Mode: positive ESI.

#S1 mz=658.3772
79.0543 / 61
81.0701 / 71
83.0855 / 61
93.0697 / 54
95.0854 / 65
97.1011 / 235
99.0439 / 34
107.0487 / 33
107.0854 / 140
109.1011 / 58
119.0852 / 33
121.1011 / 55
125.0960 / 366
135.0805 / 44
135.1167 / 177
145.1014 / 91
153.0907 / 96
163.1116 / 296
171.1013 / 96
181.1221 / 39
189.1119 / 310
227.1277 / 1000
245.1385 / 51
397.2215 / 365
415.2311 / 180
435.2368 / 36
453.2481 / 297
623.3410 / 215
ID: Tentative composition C33H56NO12+. This scan alone may not settle the call. It comes off at 5.6 min.
Peaks: 79.0543 C6H7+; 81.0701 C6H9+; 83.0855 C6H11+; 93.0697 C7H9+; 95.0854 C7H11+; 97.1011 C7H13+; 107.0854 C8H11+; 109.1011 C8H13+; 121.1011 C9H13+; 135.1167 C10H15+; 145.1014 C11H13+; 153.0907 C9H13O2+; 163.1116 C11H15O+; 171.1013 C9H15O3+; 189.1119 C9H17O4+; 227.1277 C12H19O4+; 245.1385 C12H21O5+; 397.2215 C21H33O7+; 415.2311 C21H35O8+; 453.2481 C24H37O8+; 623.3410 C33H51O11+ (loss of H2O + NH3)

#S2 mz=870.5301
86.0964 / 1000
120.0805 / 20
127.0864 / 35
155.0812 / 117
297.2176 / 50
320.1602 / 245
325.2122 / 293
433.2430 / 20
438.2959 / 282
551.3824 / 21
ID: Tentative composition C45H72N7O10+. It comes off at 5.6 min.
Peaks: 86.0964 C5H12N+; 155.0812 C7H11N2O2+; 297.2176 C16H29N2O3+

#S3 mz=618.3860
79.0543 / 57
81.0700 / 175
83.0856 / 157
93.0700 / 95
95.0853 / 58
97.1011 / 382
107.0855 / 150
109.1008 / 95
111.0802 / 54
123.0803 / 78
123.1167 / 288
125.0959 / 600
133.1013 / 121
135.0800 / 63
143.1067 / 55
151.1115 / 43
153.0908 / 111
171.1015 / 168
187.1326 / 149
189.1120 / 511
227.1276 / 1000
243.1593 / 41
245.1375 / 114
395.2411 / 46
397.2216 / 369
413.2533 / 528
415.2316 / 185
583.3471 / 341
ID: Tentative composition C31H56NO11+. It comes off at 5.6 min.
Peaks: 79.0543 C6H7+; 81.0700 C6H9+; 83.0856 C6H11+; 93.0700 C7H9+; 95.0853 C7H11+; 97.1011 C7H13+; 107.0855 C8H11+; 109.1008 C8H13+; 111.0802 C7H11O+; 123.0803 C8H11O+; 123.1167 C9H15+; 133.1013 C10H13+; 143.1067 C8H15O2+; 151.1115 C10H15O+; 153.0908 C9H13O2+; 171.1015 C9H15O3+; 187.1326 C10H19O3+; 189.1120 C9H17O4+; 227.1276 C12H19O4+; 243.1593 C13H23O4+; 245.1375 C12H21O5+; 395.2411 C22H35O6+; 397.2216 C21H33O7+; 413.2533 C22H37O7+; 415.2316 C21H35O8+; 583.3471 C31H51O10+ (loss of H2O + NH3)

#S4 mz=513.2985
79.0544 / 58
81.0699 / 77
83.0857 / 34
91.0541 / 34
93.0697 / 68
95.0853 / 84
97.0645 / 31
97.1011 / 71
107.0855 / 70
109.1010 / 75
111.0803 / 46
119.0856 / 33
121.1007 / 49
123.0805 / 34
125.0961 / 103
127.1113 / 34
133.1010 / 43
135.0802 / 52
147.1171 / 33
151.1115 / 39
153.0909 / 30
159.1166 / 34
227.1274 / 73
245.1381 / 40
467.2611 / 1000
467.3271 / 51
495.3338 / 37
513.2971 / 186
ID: Low-mass fragments fit 109.1010 C8H13+, 107.0855 C8H11+, 97.1011 C7H13+, 95.0853 C7H11+, 93.0697 C7H9+, 81.0699 C6H9+, 79.0544 C6H7+. It comes off at 5.6 min.

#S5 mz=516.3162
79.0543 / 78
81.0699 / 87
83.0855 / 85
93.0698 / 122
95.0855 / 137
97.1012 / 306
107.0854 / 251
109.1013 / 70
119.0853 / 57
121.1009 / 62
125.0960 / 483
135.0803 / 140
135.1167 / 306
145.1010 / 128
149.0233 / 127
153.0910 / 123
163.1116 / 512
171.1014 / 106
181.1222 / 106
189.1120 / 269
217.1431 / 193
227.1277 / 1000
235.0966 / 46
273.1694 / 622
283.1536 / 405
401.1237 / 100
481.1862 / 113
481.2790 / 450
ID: Tentative composition C26H46NO9+. Another ion of the same compound would help confirm this. It comes off at 5.6 min.
Peaks: 79.0543 C6H7+; 81.0699 C6H9+; 83.0855 C6H11+; 93.0698 C7H9+; 95.0855 C7H11+; 97.1012 C7H13+; 107.0854 C8H11+; 109.1013 C8H13+; 119.0853 C9H11+; 121.1009 C9H13+; 135.1167 C10H15+; 145.1010 C11H13+; 149.0233 C8H5O3+; 153.0910 C9H13O2+; 163.1116 C11H15O+; 171.1014 C9H15O3+; 181.1222 C11H17O2+; 189.1120 C9H17O4+; 217.1431 C11H21O4+; 227.1277 C12H19O4+; 235.0966 C13H15O4+; 273.1694 C14H25O5+; 283.1536 C15H23O5+; 481.2790 C26H41O8+ (loss of H2O + NH3)

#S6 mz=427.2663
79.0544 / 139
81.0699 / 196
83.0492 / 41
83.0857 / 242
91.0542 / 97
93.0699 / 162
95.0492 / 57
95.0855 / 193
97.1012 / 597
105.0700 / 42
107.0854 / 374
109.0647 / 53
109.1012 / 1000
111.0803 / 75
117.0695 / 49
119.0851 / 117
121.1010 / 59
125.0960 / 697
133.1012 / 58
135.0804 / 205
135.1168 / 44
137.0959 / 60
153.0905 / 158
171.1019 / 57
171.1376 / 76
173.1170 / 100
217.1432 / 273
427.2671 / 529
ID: Tentative composition C21H40NaO7+. Another ion of the same compound would help confirm this. It comes off at 5.6 min.
Peaks: 79.0544 C6H7+; 81.0699 C6H9+; 83.0492 C5H7O+; 83.0857 C6H11+; 91.0542 C7H7+; 93.0699 C7H9+; 95.0492 C6H7O+; 95.0855 C7H11+; 97.1012 C7H13+; 105.0700 C8H9+; 107.0854 C8H11+; 109.0647 C7H9O+; 109.1012 C8H13+; 111.0803 C7H11O+; 117.0695 C9H9+; 119.0851 C9H11+; 121.1010 C9H13+; 133.1012 C10H13+; 135.1168 C10H15+; 137.0959 C9H13O+; 153.0905 C9H13O2+; 171.1019 C9H15O3+; 171.1376 C10H19O2+; 173.1170 C9H17O3+; 217.1432 C11H21O4+; 427.2671 C21H40NaO7+ precursor

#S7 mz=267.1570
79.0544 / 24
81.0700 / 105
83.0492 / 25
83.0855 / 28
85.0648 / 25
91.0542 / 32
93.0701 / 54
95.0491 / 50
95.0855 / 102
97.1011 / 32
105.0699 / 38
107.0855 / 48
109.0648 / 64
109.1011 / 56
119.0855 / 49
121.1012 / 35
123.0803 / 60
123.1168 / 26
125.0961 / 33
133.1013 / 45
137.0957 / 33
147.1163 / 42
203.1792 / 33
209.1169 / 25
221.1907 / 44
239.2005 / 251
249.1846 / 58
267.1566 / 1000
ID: Ion formula C13H24NaO4+; adduct and structure open. Class: Fatty Acyls. Another ion of the same compound would help confirm this. It comes off at 5.6 min.
Peaks: 79.0544 C6H7+ (loss of C7H17NaO4); 81.0700 C6H9+ (loss of C7H15NaO4); 83.0492 C5H7O+ (loss of C8H17NaO3); 83.0855 C6H11+ (loss of C7H13NaO4); 85.0648 C5H9O+ (loss of C8H15NaO3); 91.0542 C7H7+ (loss of C6H17NaO4); 93.0701 C7H9+ (loss of C6H15NaO4); 95.0491 C6H7O+ (loss of C7H17NaO3); 95.0855 C7H11+ (loss of C6H13NaO4); 97.1011 C7H13+ (loss of C6H11NaO4); 105.0699 C8H9+ (loss of C5H15NaO4); 107.0855 C8H11+ (loss of C5H13NaO4); 109.0648 C7H9O+ (loss of C6H15NaO3); 109.1011 C8H13+ (loss of C5H11NaO4); 119.0855 C9H11+ (loss of C4H13NaO4); 121.1012 C9H13+ (loss of C4H11NaO4); 123.0803 C8H11O+ (loss of C5H13NaO3); 123.1168 C9H15+ (loss of C4H9NaO4); 133.1013 C10H13+ (loss of C3H11NaO4); 137.0957 C9H13O+ (loss of C4H11NaO3); 147.1163 C11H15+ (loss of C2H9NaO4); 267.1566 C13H24NaO4+ precursor

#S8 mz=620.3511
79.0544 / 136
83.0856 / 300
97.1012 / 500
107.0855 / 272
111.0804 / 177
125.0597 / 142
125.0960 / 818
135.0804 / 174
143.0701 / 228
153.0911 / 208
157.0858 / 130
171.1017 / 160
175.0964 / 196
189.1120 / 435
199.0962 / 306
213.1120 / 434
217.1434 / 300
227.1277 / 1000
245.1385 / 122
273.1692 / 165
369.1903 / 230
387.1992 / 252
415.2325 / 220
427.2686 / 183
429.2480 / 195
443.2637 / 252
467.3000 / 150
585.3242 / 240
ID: Low-mass fragments fit 171.1017 C9H15O3+, 157.0858 C8H13O3+, 153.0911 C9H13O2+, 143.0701 C7H11O3+, 125.0597 C7H9O2+, 111.0804 C7H11O+, 107.0855 C8H11+, 97.1012 C7H13+, 83.0856 C6H11+, 79.0544 C6H7+. It comes off at 5.6 min.

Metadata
Species named by the depositors: Homo sapiens
Mass spectrometer: Q Exactive
Preparation in this study: Surfaces swabbed about 1 min with ethanol-moistened swabs; metabolites extracted with ethanol; analysed by LC-MS on a Q Exactive.
Sample: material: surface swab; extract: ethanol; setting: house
Project: Homechem LCMS data
Tags: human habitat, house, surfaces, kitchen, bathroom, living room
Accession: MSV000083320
